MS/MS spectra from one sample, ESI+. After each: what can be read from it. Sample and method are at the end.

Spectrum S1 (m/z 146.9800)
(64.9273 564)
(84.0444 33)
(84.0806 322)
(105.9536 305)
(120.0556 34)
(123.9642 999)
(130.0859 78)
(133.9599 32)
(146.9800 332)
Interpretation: Likely inorganic or metal-containing ion. (p = 0.80). Retention time: 5.1 min.

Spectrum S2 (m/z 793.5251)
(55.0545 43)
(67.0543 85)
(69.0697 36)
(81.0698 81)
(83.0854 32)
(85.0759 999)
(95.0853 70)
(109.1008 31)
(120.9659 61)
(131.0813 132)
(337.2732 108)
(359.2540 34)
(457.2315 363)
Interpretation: Fragments with one fitting formula: 131.0813 C5H11N2O2+, 95.0853 C7H11+, 85.0759 C4H9N2+, 81.0698 C6H9+, 67.0543 C5H7+. Retention time: 5.1 min.

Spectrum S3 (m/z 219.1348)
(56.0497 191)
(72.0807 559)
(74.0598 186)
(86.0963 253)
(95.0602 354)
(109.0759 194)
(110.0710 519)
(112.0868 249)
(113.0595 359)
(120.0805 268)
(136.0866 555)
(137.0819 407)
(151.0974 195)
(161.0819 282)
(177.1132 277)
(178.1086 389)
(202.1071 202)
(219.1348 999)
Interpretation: Best ion formula, uncertain: C10H15N6+. (p = 0.57). Retention time: 5.1 min.
Fragment ions: m/z 56.0497 C3H6N+; m/z 72.0807 C4H10N+; m/z 86.0963 C5H12N+; m/z 95.0602 C5H7N2+; m/z 109.0759 C6H9N2+; m/z 110.0710 C5H8N3+; m/z 112.0868 C5H10N3+; m/z 136.0866 C7H10N3+ loss of C3H5N3; m/z 137.0819 C6H9N4+ loss of C4H6N2; m/z 151.0974 C7H11N4+ loss of C3H4N2; m/z 161.0819 C8H9N4+ loss of C2H6N2; m/z 178.1086 C8H12N5+ loss of C2H3N; m/z 219.1348 C10H15N6+ precursor

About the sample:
Source: Mus musculus
MS platform: Q Exactive
Study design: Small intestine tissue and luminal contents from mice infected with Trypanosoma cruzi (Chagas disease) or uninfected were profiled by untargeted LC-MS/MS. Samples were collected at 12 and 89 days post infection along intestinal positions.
Material: small intestine tissue
Setting: duodenum
Time: 12 days post infection
Distance from anus: 50 cm
Health: Chagas disease
Method: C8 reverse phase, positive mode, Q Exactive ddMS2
Treatment: Trypanosoma cruzi infection
Title: Mice GIMap Small-Intestine Positive
Repository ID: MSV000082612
